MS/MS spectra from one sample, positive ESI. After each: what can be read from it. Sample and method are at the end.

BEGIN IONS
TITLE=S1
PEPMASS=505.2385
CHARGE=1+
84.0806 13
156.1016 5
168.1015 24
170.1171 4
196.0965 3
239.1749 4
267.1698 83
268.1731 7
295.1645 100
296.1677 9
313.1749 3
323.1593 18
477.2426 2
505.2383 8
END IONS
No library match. Formula candidates: C23H41N2O6S2+, score 0.65. The first would be C23H40N2O6S2 as [M+H]+. Assuming C23H41N2O6S2+: assigned ions: 295.1645 C15H23N2O4+, 267.1698 C14H23N2O3+, 168.1015 C9H14NO2+, 156.1016 C8H14NO2+, 84.0806 C5H10N+. Retention time: 3.7 min.

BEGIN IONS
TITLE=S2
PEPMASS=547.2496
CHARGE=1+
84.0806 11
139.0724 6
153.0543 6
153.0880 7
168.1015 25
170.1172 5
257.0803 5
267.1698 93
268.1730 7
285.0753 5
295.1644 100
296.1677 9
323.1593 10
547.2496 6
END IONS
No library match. No confident formula. By mass alone: 153.0543 C8H9O3+, 84.0806 C5H10N+. Retention time: 3.9 min.

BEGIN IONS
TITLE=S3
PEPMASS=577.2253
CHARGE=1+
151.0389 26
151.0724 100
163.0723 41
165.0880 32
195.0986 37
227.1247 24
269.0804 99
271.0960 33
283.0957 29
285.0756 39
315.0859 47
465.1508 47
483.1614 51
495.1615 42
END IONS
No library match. Formula candidates: C27H38NaO12+, score 0.09. Retention time: 4.1 min.

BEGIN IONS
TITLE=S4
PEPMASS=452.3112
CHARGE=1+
69.0698 2
70.0651 20 C4H8N+
100.1119 100 C6H14N+
101.1152 4
184.1329 37 C10H18NO2+
212.1278 52 C11H18NO3+
213.1310 4
275.0547 10
283.0595 7
297.2165 2
301.0699 12
325.2116 4 C17H29N2O4+
349.0222 4
452.3113 15 C24H42N3O5+ precursor
END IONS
Ion C24H42N3O5+, likely [M+H]+ of C24H41N3O5; structure open. Likely class: Peptidomimetics. Retention time: 4.6 min.

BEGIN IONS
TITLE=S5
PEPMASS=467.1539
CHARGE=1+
69.0335 3
85.0283 1
213.0905 1
229.0855 3
257.0804 3
259.0961 8 C15H15O4+
260.0994 1
273.0755 9 C15H13O5+
274.0791 1
285.0752 100 C16H13O5+
286.0786 12
287.0910 2
303.0857 35 C16H15O6+
304.0892 5
END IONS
Ion C22H27O11+, likely [M+H]+ of C22H26O11; structure open. Likely class: Benzene and substituted derivatives. Retention time: 3.7 min.

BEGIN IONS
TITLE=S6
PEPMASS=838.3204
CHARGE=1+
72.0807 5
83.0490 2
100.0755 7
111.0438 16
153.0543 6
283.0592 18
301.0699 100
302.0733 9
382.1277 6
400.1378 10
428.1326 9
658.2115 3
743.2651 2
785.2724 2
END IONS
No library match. No confident formula. By mass alone: 153.0543 C8H9O3+, 111.0438 C6H7O2+, 100.0755 C5H10NO+. Retention time: 5.2 min.

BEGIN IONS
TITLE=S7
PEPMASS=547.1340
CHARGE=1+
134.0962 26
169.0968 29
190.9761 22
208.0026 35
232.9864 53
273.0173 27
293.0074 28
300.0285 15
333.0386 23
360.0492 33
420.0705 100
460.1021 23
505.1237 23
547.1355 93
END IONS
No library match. Formula candidates: C20H27N4O12S+, score 0.10. Neutral losses: C2H2O to 505.1237. By mass alone: 169.0968 C8H13N2O2+, 134.0962 C9H12N+. Retention time: 4.6 min.

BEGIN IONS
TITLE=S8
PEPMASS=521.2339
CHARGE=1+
55.0544 4
72.0807 27 C4H10N+
81.0334 3
83.0490 6 C5H7O+
100.0755 100 C5H10NO+
111.0438 65 C6H7O2+
128.0703 24 C6H10NO2+
129.0543 4
153.0543 22 C8H9O3+
189.0753 5 C8H13O5+
231.0858 10 C10H15O6+
316.1382 9 C14H22NO7+
358.1486 17 C16H24NO8+
443.2012 9 C20H31N2O9+ (loss of C2H6O3)
END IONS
Ion C22H37N2O12+, likely [M+H]+ of C22H36N2O12; structure open. Likely class: Carboxylic acids and derivatives. Retention time: 4.0 min.

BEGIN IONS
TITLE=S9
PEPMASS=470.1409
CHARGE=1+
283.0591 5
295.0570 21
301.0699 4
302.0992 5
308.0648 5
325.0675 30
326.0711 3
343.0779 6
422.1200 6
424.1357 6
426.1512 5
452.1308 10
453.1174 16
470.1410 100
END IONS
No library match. No confident formula. Neutral losses: H2O to 452.1308, CO2 to 426.1512, CH2O2 to 424.1357. Retention time: 4.5 min.

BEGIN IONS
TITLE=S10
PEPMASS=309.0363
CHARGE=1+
59.0605 1
69.0699 1
95.0853 1
121.0282 93 C7H5O2+
122.0315 10
123.0801 2
189.0906 4
212.9710 4
226.9507 3
230.9817 4
273.1843 1
291.1984 1
309.0363 100 C15H10NaO6+ precursor
END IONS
Ion C15H10NaO6+, likely [M+Na]+ of C15H10O6; structure open. Retention time: 4.5 min.

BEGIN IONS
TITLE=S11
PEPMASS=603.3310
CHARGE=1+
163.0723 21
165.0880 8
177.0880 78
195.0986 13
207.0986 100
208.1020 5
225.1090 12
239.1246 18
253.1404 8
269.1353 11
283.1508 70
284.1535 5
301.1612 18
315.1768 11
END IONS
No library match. No confident formula. Retention time: 4.3 min.

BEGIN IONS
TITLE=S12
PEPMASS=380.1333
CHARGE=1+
95.0855 4 C7H11+
153.0653 4
229.0854 10 C14H13O3+
249.1230 8
257.0805 8 C15H13O4+
259.0961 11 C15H15O4+
273.0757 8 C15H13O5+
285.0748 13 C16H13O5+ (loss of C2H9NO3)
303.0858 100 C16H15O6+ (loss of C2H7NO2)
304.0891 11
311.0554 5
324.0616 4
349.0701 19
366.0726 20
END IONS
Ion formula probably C18H22NO8+. Retention time: 4.9 min.

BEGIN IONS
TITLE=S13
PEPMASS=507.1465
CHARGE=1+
84.0806 4
168.1015 7
169.1053 4
205.0679 100 C6H14NaO6+
206.0715 3
267.1699 16
268.1732 24
295.0568 5 C15H12NaO5+
295.1646 16
296.1678 28
297.1703 5
324.1624 6
325.0677 10 C16H14NaO6+
507.1461 69 C22H28NaO12+ precursor
END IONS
Ion C22H28NaO12+, likely [M+Na]+ of C22H28O12; structure open. Retention time: 3.7 min.

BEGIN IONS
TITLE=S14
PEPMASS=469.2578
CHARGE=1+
95.0854 28 C7H11+
99.0804 31 C6H11O+
109.1011 25 C8H13+
168.0629 42
253.1220 75 C17H17O2+
283.0596 36 C16H11O5+
295.1324 45 C19H19O3+
301.0702 57 C16H13O6+
325.0682 40
433.2351 24 C28H33O4+ (loss of 2 H2O)
451.0963 100
451.2423 35
452.1364 36
469.2605 58 C28H37O6+ precursor
END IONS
Ion formula probably C28H37O6+. Retention time: 4.8 min.

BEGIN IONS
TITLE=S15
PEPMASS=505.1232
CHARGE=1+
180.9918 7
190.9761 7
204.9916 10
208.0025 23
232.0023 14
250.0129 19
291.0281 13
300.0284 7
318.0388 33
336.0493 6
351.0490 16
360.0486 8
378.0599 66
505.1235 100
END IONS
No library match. Formula candidates: C18H25N4O11S+, score 0.14. Retention time: 4.5 min.

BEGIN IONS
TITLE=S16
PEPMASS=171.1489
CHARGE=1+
55.0544 3 C4H7+
72.0443 30 C3H6NO+ (loss of C6H13N)
83.0854 8 C6H11+ (loss of C3H8N2O)
89.0708 56 C3H9N2O+ (loss of C6H10)
100.1119 5 C6H14N+ (loss of C3H5NO)
107.0855 2 C8H11+ (loss of CH8N2O)
109.1011 3 C8H13+ (loss of CH6N2O)
125.9609 3
130.0079 3
130.9662 5
148.0182 6
148.9768 16
153.0906 3
171.1488 100 C9H19N2O+ precursor
END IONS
Ion C9H19N2O+, likely [M+H]+ of C9H18N2O; structure open. Retention time: 3.7 min.
Possible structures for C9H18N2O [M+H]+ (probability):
- 48% 3-Cyclohexyl-1,1-dimethylurea, CN(C)C(=O)NC1CCCCC1
- 52% something else

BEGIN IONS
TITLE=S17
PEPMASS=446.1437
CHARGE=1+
283.0594 32 C16H11O5+
284.0630 3
300.0679 2
301.0699 100 C16H13O6+
302.0733 10
326.0461 1
328.0632 2
344.0578 2
383.0866 1
390.0703 1
428.1328 7 C22H22NO8+ (loss of H2O)
429.1373 1
446.1424 3 C22H24NO9+ precursor
END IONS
Ion formula probably C22H24NO9+. Retention time: 4.7 min.

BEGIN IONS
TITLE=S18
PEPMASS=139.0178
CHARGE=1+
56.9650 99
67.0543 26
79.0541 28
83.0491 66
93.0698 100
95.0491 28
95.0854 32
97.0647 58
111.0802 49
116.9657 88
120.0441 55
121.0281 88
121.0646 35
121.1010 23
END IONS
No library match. No confident formula. Retention time: 3.7 min.

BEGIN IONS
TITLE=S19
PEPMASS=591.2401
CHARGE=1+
151.0724 92 C7H12NaO2+
163.0723 36 C8H12NaO2+
165.0880 33 C8H14NaO2+
195.0986 44 C9H16NaO3+
227.1244 22 C10H20NaO4+
273.0752 78 C15H13O5+
285.0752 78 C16H13O5+
297.0753 30 C17H13O5+
301.0704 30 C16H13O6+
315.0859 100 C17H15O6+
465.1497 55
477.1504 23
495.1616 28
550.1350 27
END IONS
Ion formula probably C28H40NaO12+. Retention time: 4.5 min.

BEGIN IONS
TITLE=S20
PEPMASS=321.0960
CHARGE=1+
137.0596 4 C8H9O2+
213.0906 5 C14H13O2+
217.0856 4 C13H13O3+
229.0854 13 C14H13O3+ (loss of C2H4O4)
241.0856 10 C15H13O3+ (loss of CH4O4)
257.0804 14 C15H13O4+ (loss of CH2O2 + H2O)
259.0961 33 C15H15O4+ (loss of CH2O3)
260.0995 3
273.0753 19 C15H13O5+ (loss of CH4O2)
274.0785 3
276.0833 3
285.0751 19 C16H13O5+ (loss of 2 H2O)
303.0856 100 C16H15O6+ (loss of H2O)
304.0890 10
END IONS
[M+H]+ of C16H16O7; a weak lead is barceloneic acid A, COc1cc(O)c(Oc2cc(C)cc(O)c2C(=O)O)c(CO)c1 or something close to it. Likely class: Benzene and substituted derivatives. Retention time: 4.2 min.

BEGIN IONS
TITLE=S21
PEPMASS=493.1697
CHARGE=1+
72.0807 6
85.0283 3
100.0754 2
151.0387 8 C8H7O3+
179.0700 8 C10H11O3+
207.0648 100 C11H11O4+
208.0682 6
231.0648 19 C13H11O4+
257.0804 4 C15H13O4+
273.0753 4
285.0756 5 C16H13O5+
313.1065 17 C18H17O5+
314.1105 2
331.1171 3
END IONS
Ion C24H29O11+, likely [M+H]+ of C24H28O11; structure open. Retention time: 3.9 min.

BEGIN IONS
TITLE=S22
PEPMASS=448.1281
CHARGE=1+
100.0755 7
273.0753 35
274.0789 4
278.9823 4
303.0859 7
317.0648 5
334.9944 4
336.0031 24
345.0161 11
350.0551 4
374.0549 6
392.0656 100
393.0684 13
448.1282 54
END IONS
Likely metal adduct ion. Retention time: 5.1 min.

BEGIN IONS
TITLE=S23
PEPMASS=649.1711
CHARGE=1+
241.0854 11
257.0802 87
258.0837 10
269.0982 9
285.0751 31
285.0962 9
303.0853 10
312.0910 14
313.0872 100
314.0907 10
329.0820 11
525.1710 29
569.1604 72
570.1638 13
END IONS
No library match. Formula candidates: C25H33N2O18+, score 0.49. Retention time: 4.9 min.

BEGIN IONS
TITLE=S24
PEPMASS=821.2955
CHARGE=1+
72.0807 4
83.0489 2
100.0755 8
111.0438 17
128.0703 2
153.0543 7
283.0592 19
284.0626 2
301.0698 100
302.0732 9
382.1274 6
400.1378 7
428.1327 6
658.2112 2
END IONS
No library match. No confident formula. By mass alone: 153.0543 C8H9O3+, 111.0438 C6H7O2+, 100.0755 C5H10NO+. Retention time: 5.1 min.

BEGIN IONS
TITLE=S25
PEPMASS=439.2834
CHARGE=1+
81.0697 35 C6H9+
95.0853 37 C7H11+
107.0853 39 C8H11+
121.1009 32 C9H13+
123.1166 36 C9H15+
173.0957 35 C12H13O+
189.0907 32 C12H13O2+
239.1426 60 C17H19O+
281.1531 35 C19H21O2+
394.1975 96
395.2010 100
398.0299 50
421.2741 51 C28H37O3+ (loss of H2O)
439.2794 99 C28H39O4+ precursor
END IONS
Ion formula C28H39O4+; adduct and structure open. This scan alone may not settle the call. Retention time: 5.1 min.

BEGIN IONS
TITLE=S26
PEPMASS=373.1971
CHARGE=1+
72.0807 10 C4H10N+
84.0807 10 C5H10N+
200.1279 9 C10H18NO3+
218.1383 14 C10H20NO4+
225.1119 10 C12H17O4+
225.1594 36 C12H21N2O2+
228.1227 7 C11H18NO4+
246.1332 14 C11H20NO5+
253.1543 30 C13H21N2O3+
273.0754 9
327.1910 22 C16H27N2O5+ (loss of CH2O2)
345.2014 28 C16H29N2O6+ (loss of CO)
355.1854 11 C17H27N2O6+ (loss of H2O)
373.1960 100 C17H29N2O7+ precursor
END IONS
Ion C17H29N2O7+, likely [M+H]+ of C17H28N2O7; structure open. Retention time: 3.7 min.

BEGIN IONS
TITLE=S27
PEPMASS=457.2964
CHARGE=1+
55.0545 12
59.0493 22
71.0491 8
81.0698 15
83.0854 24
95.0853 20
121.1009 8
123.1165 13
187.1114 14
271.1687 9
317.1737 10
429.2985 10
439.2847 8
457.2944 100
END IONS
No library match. No confident formula. By mass alone: 123.1165 C9H15+, 121.1009 C9H13+, 95.0853 C7H11+, 83.0854 C6H11+, 81.0698 C6H9+, 71.0491 C4H7O+, 59.0493 C3H7O+, 55.0545 C4H7+. Retention time: 5.0 min.

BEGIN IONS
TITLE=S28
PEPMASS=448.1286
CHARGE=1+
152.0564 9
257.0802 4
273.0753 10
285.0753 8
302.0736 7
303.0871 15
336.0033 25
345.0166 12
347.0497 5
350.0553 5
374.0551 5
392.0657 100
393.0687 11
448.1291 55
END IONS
Likely metal adduct ion. Retention time: 4.9 min.

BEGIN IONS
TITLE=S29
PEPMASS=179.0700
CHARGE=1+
57.0337 8 C3H5O+
58.0653 3
91.0541 4 C7H7+ (loss of C3H4O3)
95.0490 16 C6H7O+ (loss of C4H4O2)
105.0697 15 C8H9+ (loss of C2H2O3)
119.0490 10 C8H7O+ (loss of C2H4O2)
120.0443 6
123.0438 3 C7H7O2+ (loss of C3H4O)
133.0646 21 C9H9O+ (loss of CH2O2)
137.0595 18 C8H9O2+ (loss of C2H2O)
138.0911 3
151.0751 5 C9H11O2+ (loss of CO)
161.0594 27 C10H9O2+ (loss of H2O)
179.0699 100 C10H11O3+ precursor
END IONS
Ion C10H11O3+, likely [M+H]+ of C10H10O3; structure open. Retention time: 4.2 min.
Possible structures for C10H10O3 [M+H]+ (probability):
- 11% 3-methyl-3,4-dihydro-1H-isochromene-5,8-dione, CC1CC2=C(CO1)C(=O)C=CC2=O
- 89% something else

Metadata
Source: Alternaria
Acquired on: Q Exactive
Time: 3 weeks
Material: fungal culture extract
Extract: ethyl acetate
Method: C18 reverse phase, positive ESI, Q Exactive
Data set: Chemical and Genetic Fungal Diversity
Keywords: LCMS, ALTERNARIA
